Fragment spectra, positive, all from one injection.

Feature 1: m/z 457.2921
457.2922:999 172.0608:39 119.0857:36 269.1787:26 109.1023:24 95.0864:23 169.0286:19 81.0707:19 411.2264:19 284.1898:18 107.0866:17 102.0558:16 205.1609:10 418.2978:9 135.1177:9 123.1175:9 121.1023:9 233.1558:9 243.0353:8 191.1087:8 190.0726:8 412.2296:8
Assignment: Ion formula probably C26H42NaO5+. This ion alone may not settle the call. RT 340 s.

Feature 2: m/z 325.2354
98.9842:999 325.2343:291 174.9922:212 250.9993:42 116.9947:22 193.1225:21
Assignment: Ion formula probably C19H33O4+. This scan alone may not settle the call. Some main peaks are unassigned, so the spectrum may be mixed. RT 277 s.

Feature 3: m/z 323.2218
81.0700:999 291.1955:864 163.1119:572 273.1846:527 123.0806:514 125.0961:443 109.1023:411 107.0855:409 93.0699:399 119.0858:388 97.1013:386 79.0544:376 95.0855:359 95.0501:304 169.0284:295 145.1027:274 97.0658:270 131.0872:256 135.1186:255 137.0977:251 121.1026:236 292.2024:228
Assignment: Tentatively the lipid FA 18:4;O2 methyl ester (C19H30O4, [M+H]+). RT 279 s.
Peak formulas, by exact mass: m/z 292.2024 C18H28O3+• | m/z 291.1955 C18H27O3+ (CH4O lost) | m/z 273.1846 C18H25O2+ (CH6O2 lost) | m/z 163.1119 C11H15O+ | m/z 125.0961 C8H13O+ | m/z 123.0806 C8H11O+ | m/z 119.0858 C9H11+ | m/z 107.0855 C8H11+ | m/z 97.1013 C7H13+ | m/z 97.0658 C6H9O+ | m/z 95.0855 C7H11+ | m/z 95.0501 C6H7O+ | m/z 93.0699 C7H9+ | m/z 81.0700 C6H9+ | m/z 79.0544 C6H7+

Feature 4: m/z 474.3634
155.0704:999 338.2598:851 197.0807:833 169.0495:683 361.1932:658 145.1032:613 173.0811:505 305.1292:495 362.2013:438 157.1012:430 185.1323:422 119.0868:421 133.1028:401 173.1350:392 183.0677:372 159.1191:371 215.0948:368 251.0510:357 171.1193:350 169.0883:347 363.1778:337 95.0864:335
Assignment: By mass alone: 157.1012 C12H13+, 155.0704 C8H11O3+, 95.0864 C7H11+. RT 359 s.

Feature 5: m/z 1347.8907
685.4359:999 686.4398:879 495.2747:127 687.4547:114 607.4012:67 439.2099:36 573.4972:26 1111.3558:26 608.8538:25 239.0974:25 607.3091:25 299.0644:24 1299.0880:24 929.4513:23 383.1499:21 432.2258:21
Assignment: Ion formula probably C84H126NaO8P2+. This ion alone may not settle the call. Some main peaks are unassigned, so the spectrum may be mixed. RT 357 s.

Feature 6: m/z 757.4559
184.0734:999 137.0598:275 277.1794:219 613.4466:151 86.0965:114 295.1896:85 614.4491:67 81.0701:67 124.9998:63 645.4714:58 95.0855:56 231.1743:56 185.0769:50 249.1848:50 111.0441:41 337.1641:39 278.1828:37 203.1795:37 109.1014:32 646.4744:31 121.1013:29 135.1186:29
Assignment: By mass alone: 95.0855 C7H11+, 86.0965 C5H12N+, 81.0701 C6H9+. RT 348 s.

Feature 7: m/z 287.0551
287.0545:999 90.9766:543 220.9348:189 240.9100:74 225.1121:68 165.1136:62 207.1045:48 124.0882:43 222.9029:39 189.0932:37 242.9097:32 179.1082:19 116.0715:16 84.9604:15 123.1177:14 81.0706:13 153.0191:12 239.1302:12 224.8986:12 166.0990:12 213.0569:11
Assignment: Ion formula probably C15H11O6+. May be an in-source fragment. RT 270 s.

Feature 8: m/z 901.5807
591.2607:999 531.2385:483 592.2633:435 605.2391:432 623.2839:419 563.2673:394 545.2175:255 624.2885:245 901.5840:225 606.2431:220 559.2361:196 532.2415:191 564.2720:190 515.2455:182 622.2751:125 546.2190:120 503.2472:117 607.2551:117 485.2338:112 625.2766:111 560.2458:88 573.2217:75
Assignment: Likely formula C56H76N4O6 ([M+H]+, ion C56H77N4O6+). RT 359 s.
Peak formulas, by exact mass: m/z 901.5840 C56H77N4O6+ (precursor) | m/z 623.2839 C36H39N4O6+ | m/z 607.2551 C35H35N4O6+ | m/z 605.2391 C35H33N4O6+ | m/z 591.2607 C35H35N4O5+ | m/z 563.2673 C34H35N4O4+ | m/z 560.2458 C36H34NO5+ | m/z 559.2361 C34H31N4O4+ | m/z 545.2175 C33H29N4O4+ | m/z 531.2385 C33H31N4O3+ | m/z 503.2472 C34H33NO3+•
Possible structures for C56H76N4O6 [M+H]+ (probability): C=CC1=C(C)C2=NC1=CC1=NC(=CC3=C(C)C4=C(O)C(OC)(C(=O)OC)C(=C5NC(=C2)C(C)C5CCC(=O)OCC=C(C)CCCC(C)CCCC(C)CCCC(C)C)C4=N3)C(CC)=C1C: 0.19 | other: 0.81

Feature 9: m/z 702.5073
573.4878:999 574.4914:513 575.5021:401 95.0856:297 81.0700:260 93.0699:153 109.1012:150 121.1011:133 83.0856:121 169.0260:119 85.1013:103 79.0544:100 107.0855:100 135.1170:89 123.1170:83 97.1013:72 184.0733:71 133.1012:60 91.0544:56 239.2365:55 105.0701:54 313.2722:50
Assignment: Ion formula probably C38H73NO8P+. RT 314 s.
Peak formulas, by exact mass: m/z 575.5021 C37H67O4+ | m/z 573.4878 C37H65O4+ | m/z 313.2722 C19H37O3+ | m/z 239.2365 C16H31O+ | m/z 184.0733 C5H15NO4P+ | m/z 169.0260 C4H10O5P+ | m/z 135.1170 C10H15+ | m/z 133.1012 C10H13+ | m/z 123.1170 C9H15+ | m/z 121.1011 C9H13+ | m/z 109.1012 C8H13+ | m/z 107.0855 C8H11+ | m/z 105.0701 C8H9+ | m/z 97.1013 C7H13+ | m/z 95.0856 C7H11+ | m/z 93.0699 C7H9+ | m/z 91.0544 C7H7+ | m/z 85.1013 C6H13+ | m/z 83.0856 C6H11+ | m/z 81.0700 C6H9+ | m/z 79.0544 C6H7+
Possible structures for C38H69O8P [M+NH4]+ (probability): CCC=CCC=CCC=CCCCCCCCC(=O)OC(COC(=O)CCCCCCCCCCCCCCC)COP(=O)(O)OC: 0.13 | other: 0.87

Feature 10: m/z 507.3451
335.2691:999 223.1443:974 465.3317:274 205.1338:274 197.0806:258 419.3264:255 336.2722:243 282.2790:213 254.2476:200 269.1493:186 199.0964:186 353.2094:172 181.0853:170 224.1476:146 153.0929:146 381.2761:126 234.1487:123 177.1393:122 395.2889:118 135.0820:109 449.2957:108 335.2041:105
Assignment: No confident match or formula. RT 339 s.

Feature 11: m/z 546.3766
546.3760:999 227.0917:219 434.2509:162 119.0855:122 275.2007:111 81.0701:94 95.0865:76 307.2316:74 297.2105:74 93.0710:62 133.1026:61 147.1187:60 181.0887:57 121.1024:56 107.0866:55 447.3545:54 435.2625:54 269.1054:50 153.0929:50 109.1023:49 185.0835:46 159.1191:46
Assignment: Ion formula probably C32H52NO6+. This scan alone may not settle the call. RT 343 s.

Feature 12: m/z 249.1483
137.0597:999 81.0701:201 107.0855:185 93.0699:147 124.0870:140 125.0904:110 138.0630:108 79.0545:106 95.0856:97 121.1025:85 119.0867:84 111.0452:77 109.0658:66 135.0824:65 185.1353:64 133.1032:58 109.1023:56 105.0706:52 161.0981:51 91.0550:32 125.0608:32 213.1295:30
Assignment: Likely formula C15H20O3 ([M+H]+, ion C15H21O3+). This scan alone may not settle the call. RT 308 s.
Peak formulas, by exact mass: m/z 137.0597 C8H9O2+ | m/z 107.0855 C8H11+ | m/z 105.0706 C8H9+ | m/z 95.0856 C7H11+ | m/z 93.0699 C7H9+ | m/z 81.0701 C6H9+ | m/z 79.0545 C6H7+

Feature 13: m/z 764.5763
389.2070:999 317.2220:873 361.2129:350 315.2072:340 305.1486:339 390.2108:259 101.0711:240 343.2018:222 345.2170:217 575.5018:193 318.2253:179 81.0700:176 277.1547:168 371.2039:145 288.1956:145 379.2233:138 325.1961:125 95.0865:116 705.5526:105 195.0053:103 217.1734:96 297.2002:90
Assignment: By mass alone: 101.0711 C4H9N2O+, 81.0700 C6H9+. RT 369 s.

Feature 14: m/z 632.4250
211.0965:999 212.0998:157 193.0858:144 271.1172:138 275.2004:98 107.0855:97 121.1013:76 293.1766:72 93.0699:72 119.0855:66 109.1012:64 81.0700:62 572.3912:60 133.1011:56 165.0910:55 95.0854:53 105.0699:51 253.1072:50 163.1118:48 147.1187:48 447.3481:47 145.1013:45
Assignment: By mass alone: 133.1011 C10H13+, 121.1013 C9H13+, 119.0855 C9H11+, 109.1012 C8H13+, 107.0855 C8H11+, 105.0699 C8H9+, 95.0854 C7H11+, 93.0699 C7H9+, 81.0700 C6H9+. RT 350 s.

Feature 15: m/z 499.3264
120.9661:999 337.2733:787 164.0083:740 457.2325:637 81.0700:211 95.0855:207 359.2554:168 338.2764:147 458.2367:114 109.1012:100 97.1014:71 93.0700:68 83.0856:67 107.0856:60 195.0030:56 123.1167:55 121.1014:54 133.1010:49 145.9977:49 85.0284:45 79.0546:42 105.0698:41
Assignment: Losses from the precursor: C6H10O5 to 337.2733. By mass alone: 123.1167 C9H15+, 121.1014 C9H13+, 109.1012 C8H13+, 107.0856 C8H11+, 97.1014 C7H13+, 95.0855 C7H11+, 93.0700 C7H9+, 83.0856 C6H11+, 81.0700 C6H9+. RT 298 s.

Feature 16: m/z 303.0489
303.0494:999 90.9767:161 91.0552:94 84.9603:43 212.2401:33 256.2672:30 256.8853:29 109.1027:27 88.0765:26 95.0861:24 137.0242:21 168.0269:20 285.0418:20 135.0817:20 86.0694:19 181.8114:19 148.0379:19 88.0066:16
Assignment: By mass alone: 95.0861 C7H11+, 88.0765 C4H10NO+. RT 275 s.

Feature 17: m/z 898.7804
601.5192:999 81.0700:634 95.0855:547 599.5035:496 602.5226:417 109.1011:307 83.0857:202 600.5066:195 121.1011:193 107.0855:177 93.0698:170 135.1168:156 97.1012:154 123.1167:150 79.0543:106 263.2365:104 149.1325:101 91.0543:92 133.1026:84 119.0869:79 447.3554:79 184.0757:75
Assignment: Ion formula probably C57H104NO6+. RT 357 s.
Peak formulas, by exact mass: m/z 601.5192 C39H69O4+ | m/z 599.5035 C39H67O4+ | m/z 263.2365 C18H31O+ | m/z 184.0757 C12H10NO+ | m/z 149.1325 C11H17+ | m/z 135.1168 C10H15+ | m/z 123.1167 C9H15+ | m/z 121.1011 C9H13+ | m/z 109.1011 C8H13+ | m/z 107.0855 C8H11+ | m/z 97.1012 C7H13+ | m/z 95.0855 C7H11+ | m/z 93.0698 C7H9+ | m/z 91.0543 C7H7+ | m/z 83.0857 C6H11+ | m/z 81.0700 C6H9+ | m/z 79.0543 C6H7+

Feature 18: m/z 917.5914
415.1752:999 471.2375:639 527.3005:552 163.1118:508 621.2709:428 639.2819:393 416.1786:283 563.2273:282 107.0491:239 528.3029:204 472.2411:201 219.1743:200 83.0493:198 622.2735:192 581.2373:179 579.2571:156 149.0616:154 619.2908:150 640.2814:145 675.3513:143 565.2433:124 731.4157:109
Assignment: Ion formula probably C56H87O6P2+. This ion alone may not settle the call. RT 360 s.
Peak formulas, by exact mass: m/z 219.1743 C15H23O+ | m/z 163.1118 C11H15O+ | m/z 107.0491 C7H7O+ | m/z 83.0493 C5H7O+

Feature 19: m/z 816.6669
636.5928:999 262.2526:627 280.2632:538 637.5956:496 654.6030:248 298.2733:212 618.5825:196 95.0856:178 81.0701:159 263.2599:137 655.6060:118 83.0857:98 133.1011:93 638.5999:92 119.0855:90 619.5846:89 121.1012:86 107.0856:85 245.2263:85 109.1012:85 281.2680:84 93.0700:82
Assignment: By mass alone: 133.1011 C10H13+, 121.1012 C9H13+, 119.0855 C9H11+, 109.1012 C8H13+, 107.0856 C8H11+, 95.0856 C7H11+, 93.0700 C7H9+, 83.0857 C6H11+, 81.0701 C6H9+. RT 374 s.

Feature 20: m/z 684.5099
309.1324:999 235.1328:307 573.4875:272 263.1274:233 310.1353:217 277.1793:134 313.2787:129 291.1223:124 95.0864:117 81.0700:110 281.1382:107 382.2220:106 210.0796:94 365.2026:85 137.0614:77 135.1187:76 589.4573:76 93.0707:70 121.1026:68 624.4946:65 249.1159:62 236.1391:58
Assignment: By mass alone: 95.0864 C7H11+, 93.0707 C7H9+, 81.0700 C6H9+. RT 377 s.

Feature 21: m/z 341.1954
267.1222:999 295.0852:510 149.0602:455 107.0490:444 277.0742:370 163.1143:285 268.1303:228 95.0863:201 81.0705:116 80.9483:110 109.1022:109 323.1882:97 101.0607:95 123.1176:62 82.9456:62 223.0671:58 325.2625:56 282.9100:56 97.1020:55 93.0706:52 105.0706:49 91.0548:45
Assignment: By mass alone: 123.1176 C9H15+, 97.1020 C7H13+, 95.0863 C7H11+, 93.0706 C7H9+, 81.0705 C6H9+. RT 278 s.

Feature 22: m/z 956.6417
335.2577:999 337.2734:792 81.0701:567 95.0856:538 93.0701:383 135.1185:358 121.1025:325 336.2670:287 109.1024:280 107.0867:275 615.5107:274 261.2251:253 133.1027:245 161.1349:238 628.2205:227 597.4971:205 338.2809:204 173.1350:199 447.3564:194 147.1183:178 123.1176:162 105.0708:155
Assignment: By mass alone: 123.1176 C9H15+, 105.0708 C8H9+, 95.0856 C7H11+, 93.0701 C7H9+, 81.0701 C6H9+. RT 376 s.

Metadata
Sample origin: Zea mays with Bacillus subtilis
Acquired on: Q-Exactive
Preparation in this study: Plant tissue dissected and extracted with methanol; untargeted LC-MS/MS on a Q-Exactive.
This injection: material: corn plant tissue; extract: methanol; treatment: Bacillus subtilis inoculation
Study: Corn-Bacillus Interaction V
MassIVE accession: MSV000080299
